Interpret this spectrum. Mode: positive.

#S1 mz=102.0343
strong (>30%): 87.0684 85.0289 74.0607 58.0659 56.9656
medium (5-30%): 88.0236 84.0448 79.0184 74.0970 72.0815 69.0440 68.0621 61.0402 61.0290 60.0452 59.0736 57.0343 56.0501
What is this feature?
Formula: undetermined. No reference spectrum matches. RT 677 s.

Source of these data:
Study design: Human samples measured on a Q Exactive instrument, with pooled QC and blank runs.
Sample: run type: blank; method: Q Exactive
Study: data grenoble-08-06-2020-blabla
